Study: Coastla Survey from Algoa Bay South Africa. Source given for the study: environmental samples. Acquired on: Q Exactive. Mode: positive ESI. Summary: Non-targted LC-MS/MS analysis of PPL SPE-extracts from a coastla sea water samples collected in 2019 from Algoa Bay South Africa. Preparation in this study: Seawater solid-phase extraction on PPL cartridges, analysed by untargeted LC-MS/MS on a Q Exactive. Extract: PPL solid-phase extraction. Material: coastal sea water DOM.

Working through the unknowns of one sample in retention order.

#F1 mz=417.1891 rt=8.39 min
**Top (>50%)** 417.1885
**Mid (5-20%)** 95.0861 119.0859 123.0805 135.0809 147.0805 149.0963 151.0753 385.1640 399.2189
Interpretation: Tentative composition C21H30NaO7+. Another ion of the same compound would help confirm this. (p = 0.64).
Fragment ions: 417.1885 C21H30NaO7+ (precursor); 385.1640 C20H26NaO6+ (loss of CH4O); 151.0753 C9H11O2+; 149.0963 C10H13O+; 147.0805 C10H11O+; 123.0805 C8H11O+; 119.0859 C9H11+; 95.0861 C7H11+

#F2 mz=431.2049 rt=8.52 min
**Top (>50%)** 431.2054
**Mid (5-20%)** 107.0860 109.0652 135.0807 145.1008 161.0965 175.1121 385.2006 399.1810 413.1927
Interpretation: Tentative composition C24H31O7+. This scan alone may not settle the call. (p = 0.79).
Fragment ions: 431.2054 C24H31O7+ (precursor); 399.1810 C23H27O6+ (loss of CH4O); 385.2006 C23H29O5+ (loss of CH2O2); 175.1121 C12H15O+; 161.0965 C11H13O+; 109.0652 C7H9O+; 107.0860 C8H11+

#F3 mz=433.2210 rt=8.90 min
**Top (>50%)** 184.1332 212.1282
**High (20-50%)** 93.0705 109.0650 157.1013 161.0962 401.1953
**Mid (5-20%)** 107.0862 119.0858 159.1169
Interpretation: Neutral losses: CH4O to 401.1953. Low-mass fragments fit 157.1013 C12H13+, 119.0858 C9H11+, 109.0650 C7H9O+, 107.0862 C8H11+, 93.0705 C7H9+.

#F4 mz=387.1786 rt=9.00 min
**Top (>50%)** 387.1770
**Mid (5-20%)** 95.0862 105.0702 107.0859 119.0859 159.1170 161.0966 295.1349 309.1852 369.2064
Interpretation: Tentative composition C20H28NaO6+. Another ion of the same compound would help confirm this. (p = 0.63).
Fragment ions: 387.1770 C20H28NaO6+ (precursor); 161.0966 C11H13O+; 119.0859 C9H11+; 107.0859 C8H11+; 105.0702 C8H9+; 95.0862 C7H11+

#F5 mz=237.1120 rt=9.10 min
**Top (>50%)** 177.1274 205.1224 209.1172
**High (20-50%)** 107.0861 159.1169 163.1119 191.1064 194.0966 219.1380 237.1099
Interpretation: Composition C13H17O4+; not identified further. (p = 0.99).
Fragment ions: 237.1099 C13H17O4+ (precursor); 209.1172 C12H17O3+ (loss of CO); 191.1064 C12H15O2+ (loss of CH2O2); 163.1119 C11H15O+ (loss of C2H2O3); 107.0861 C8H11+

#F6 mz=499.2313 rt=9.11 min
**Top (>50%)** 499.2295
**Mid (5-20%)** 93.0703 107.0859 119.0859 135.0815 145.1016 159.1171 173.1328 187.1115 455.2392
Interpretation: Tentative composition C26H36NaO8+. Another ion of the same compound would help confirm this. (p = 0.74).
Fragment ions: 499.2295 C26H36NaO8+ (precursor); 187.1115 C13H15O+; 173.1328 C13H17+; 119.0859 C9H11+; 107.0859 C8H11+; 93.0703 C7H9+

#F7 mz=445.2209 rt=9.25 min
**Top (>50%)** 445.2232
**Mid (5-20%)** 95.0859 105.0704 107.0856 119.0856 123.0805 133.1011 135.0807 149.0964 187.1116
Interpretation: Tentative composition C25H33O7+. (p = 0.81).
Fragment ions: 445.2232 C25H33O7+ (precursor); 187.1116 C13H15O+; 149.0964 C10H13O+; 123.0805 C8H11O+; 119.0856 C9H11+; 107.0856 C8H11+; 105.0704 C8H9+; 95.0859 C7H11+

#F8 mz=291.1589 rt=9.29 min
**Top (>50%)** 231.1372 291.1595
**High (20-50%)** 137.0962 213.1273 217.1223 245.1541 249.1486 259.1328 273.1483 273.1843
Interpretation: Composition C17H23O4+; not identified further. (p = 1.00).
Fragment ions: 291.1595 C17H23O4+ (precursor); 273.1483 C17H21O3+ (loss of H2O); 259.1328 C16H19O3+ (loss of CH4O); 249.1486 C15H21O3+ (loss of C2H2O); 245.1541 C16H21O2+ (loss of CH2O2); 217.1223 C14H17O2+ (loss of C3H6O2); 213.1273 C15H17O+ (loss of C2H6O3); 137.0962 C9H13O+

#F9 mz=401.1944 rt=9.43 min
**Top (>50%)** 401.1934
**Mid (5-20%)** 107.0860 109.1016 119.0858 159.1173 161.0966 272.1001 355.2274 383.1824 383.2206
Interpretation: Tentative composition C21H30NaO6+. Another ion of the same compound would help confirm this. (p = 0.71).
Fragment ions: 401.1934 C21H30NaO6+ (precursor); 383.1824 C21H28NaO5+ (loss of H2O); 161.0966 C11H13O+; 119.0858 C9H11+; 109.1016 C8H13+; 107.0860 C8H11+

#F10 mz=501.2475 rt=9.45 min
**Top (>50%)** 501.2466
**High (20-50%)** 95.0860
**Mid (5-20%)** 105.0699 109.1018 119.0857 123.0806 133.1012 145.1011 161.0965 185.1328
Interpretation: Tentative composition C28H37O8+. This scan alone may not settle the call. (p = 0.76).
Fragment ions: 501.2466 C28H37O8+ (precursor); 185.1328 C14H17+; 161.0965 C11H13O+; 123.0806 C8H11O+; 119.0857 C9H11+; 109.1018 C8H13+; 105.0699 C8H9+; 95.0860 C7H11+

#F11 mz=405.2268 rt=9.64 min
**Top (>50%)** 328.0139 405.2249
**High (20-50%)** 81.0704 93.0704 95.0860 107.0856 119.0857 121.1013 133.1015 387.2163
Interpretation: Neutral losses: H2O to 387.2163. Low-mass fragments fit 119.0857 C9H11+, 107.0856 C8H11+, 95.0860 C7H11+, 93.0704 C7H9+, 81.0704 C6H9+.

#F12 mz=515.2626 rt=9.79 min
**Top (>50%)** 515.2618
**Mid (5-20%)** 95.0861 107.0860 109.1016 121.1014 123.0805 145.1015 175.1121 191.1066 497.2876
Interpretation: Tentative composition C27H40NaO8+. Another ion of the same compound would help confirm this. (p = 0.67).
Fragment ions: 515.2618 C27H40NaO8+ (precursor); 191.1066 C12H15O2+; 175.1121 C12H15O+; 123.0805 C8H11O+; 109.1016 C8H13+; 107.0860 C8H11+; 95.0861 C7H11+

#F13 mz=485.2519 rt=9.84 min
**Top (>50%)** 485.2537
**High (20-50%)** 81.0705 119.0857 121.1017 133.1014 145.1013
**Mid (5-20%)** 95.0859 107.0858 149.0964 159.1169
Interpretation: Likely formula C28H36O7 ([M+H]+, ion C28H37O7+). (p = 0.83).
Fragment ions: 485.2537 C28H37O7+ (precursor); 149.0964 C10H13O+; 119.0857 C9H11+; 107.0858 C8H11+; 95.0859 C7H11+; 81.0705 C6H9+

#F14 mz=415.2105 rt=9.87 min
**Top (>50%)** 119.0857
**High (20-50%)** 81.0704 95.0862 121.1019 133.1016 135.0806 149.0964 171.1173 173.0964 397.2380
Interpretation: Low-mass fragments fit 171.1173 C13H15+, 149.0964 C10H13O+, 119.0857 C9H11+, 95.0862 C7H11+, 81.0704 C6H9+.

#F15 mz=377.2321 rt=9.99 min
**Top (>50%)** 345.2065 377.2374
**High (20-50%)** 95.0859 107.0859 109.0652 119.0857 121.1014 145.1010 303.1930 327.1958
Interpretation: Neutral losses: CH4O to 345.2065. Low-mass fragments fit 119.0857 C9H11+, 109.0652 C7H9O+, 107.0859 C8H11+, 95.0859 C7H11+.

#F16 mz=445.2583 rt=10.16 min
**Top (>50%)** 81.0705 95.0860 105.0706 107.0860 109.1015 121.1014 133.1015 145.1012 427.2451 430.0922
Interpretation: Tentative composition C26H37O6+. (p = 0.79).
Fragment ions: 109.1015 C8H13+; 107.0860 C8H11+; 105.0706 C8H9+; 95.0860 C7H11+; 81.0705 C6H9+

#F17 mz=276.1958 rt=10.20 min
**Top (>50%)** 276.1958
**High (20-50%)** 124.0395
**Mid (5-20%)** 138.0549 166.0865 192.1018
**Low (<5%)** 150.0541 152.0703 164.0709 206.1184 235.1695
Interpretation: Likely formula C17H25NO2 ([M+H]+, ion C17H26NO2+). (p = 0.89).
Ranked candidates for C17H25NO2 [M+H]+: CCC1Oc2cc[nH]c(=O)c2C2C(C)CC(C)CC12C (0.20); CC1CC(C)C2c3c(ccn(O)c3=O)CC(C)C2(C)C1 (0.09); other (0.71)
Fragment ions: 276.1958 C17H26NO2+ (precursor); 235.1695 C15H23O2+ (loss of C2H3N); 206.1184 C12H16NO2+ (loss of C5H10); 192.1018 C11H14NO2+ (loss of C6H12); 166.0865 C9H12NO2+; 164.0709 C9H10NO2+; 152.0703 C8H10NO2+; 138.0549 C7H8NO2+; 124.0395 C6H6NO2+

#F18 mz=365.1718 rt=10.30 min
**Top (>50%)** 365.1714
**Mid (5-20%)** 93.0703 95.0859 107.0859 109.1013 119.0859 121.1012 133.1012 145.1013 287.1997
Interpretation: Likely formula C21H26O4 ([M+Na]+, ion C21H26NaO4+). Another ion of the same compound would help confirm this. (p = 0.77).
Fragment ions: 365.1714 C21H26NaO4+ (precursor); 119.0859 C9H11+; 109.1013 C8H13+; 107.0859 C8H11+; 95.0859 C7H11+; 93.0703 C7H9+

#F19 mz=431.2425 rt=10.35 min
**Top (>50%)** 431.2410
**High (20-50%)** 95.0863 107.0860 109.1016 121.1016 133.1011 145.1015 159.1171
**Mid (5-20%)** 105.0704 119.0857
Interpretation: Likely formula C25H34O6 ([M+H]+, ion C25H35O6+). (p = 0.82).
Fragment ions: 431.2410 C25H35O6+ (precursor); 119.0857 C9H11+; 109.1016 C8H13+; 107.0860 C8H11+; 105.0704 C8H9+; 95.0863 C7H11+

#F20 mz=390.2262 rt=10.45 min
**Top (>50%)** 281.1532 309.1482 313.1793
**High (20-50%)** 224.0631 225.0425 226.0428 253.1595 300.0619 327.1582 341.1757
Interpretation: Unknown.

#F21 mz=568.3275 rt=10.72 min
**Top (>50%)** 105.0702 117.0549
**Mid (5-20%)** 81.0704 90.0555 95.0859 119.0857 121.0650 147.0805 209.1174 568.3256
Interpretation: Low-mass fragments fit 121.0650 C8H9O+, 119.0857 C9H11+, 117.0549 C5H9O3+, 105.0702 C8H9+, 95.0859 C7H11+, 90.0555 C3H8NO2+, 81.0704 C6H9+.

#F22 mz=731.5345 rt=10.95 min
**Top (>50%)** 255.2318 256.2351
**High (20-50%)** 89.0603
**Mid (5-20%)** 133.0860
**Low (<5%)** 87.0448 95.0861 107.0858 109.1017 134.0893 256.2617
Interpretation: Tentatively CCCCCCCCCCCCCC(=O)OCCOCCOCCOCCOCCOCCOCCOCCOCCOCCOCCO or a related isomer (C36H72O13, [M+NH4]+). Likely class: Fatty Acyls. The selected precursor is its M+1 isotope peak. (p = 0.65)

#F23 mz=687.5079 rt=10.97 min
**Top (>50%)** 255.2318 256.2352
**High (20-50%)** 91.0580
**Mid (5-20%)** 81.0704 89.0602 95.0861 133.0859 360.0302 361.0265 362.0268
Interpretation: Low-mass fragments fit 95.0861 C7H11+, 89.0602 C4H9O2+, 81.0704 C6H9+.

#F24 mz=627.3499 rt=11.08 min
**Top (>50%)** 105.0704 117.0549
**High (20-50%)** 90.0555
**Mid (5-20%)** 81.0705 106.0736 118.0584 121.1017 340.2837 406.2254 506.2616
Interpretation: Tentative composition C39H48NO6+. The selected precursor is its M+1 isotope peak. (p = 0.70)

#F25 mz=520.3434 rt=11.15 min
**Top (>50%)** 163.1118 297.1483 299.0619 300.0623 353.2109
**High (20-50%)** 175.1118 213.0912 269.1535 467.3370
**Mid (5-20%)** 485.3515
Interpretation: Likely formula C33H42O4 ([M+NH4]+, ion C33H46NO4+). (p = 0.89).
Fragment ions: 353.2109 C23H29O3+; 297.1483 C19H21O3+; 269.1535 C18H21O2+; 213.0912 C14H13O2+; 175.1118 C12H15O+; 163.1118 C11H15O+

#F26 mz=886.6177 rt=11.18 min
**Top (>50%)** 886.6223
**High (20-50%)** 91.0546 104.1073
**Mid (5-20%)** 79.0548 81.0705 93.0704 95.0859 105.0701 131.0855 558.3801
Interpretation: Tentative composition C55H84NO8+.
Fragment ions: 886.6223 C55H84NO8+ (precursor); 558.3801 C33H52NO6+; 131.0855 C10H11+; 105.0701 C8H9+; 104.1073 C5H14NO+; 95.0859 C7H11+; 93.0704 C7H9+; 91.0546 C7H7+; 81.0705 C6H9+; 79.0548 C6H7+

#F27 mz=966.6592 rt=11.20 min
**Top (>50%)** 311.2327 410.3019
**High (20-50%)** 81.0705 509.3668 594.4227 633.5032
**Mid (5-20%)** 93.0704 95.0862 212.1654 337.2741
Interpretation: Low-mass fragments fit 95.0862 C7H11+, 93.0704 C7H9+, 81.0705 C6H9+.

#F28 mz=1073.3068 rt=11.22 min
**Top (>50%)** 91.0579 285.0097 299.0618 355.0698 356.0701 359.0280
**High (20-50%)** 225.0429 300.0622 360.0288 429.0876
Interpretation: Reads as siloxane background ion. (p = 0.95)

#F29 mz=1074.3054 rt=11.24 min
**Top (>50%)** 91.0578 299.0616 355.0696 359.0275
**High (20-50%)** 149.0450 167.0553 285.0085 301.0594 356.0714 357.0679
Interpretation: Reads as siloxane background ion. (p = 0.95)

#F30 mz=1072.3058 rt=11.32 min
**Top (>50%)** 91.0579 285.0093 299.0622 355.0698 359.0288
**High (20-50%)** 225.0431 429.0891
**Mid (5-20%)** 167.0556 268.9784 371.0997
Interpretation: Reads as siloxane background ion. (p = 0.95)
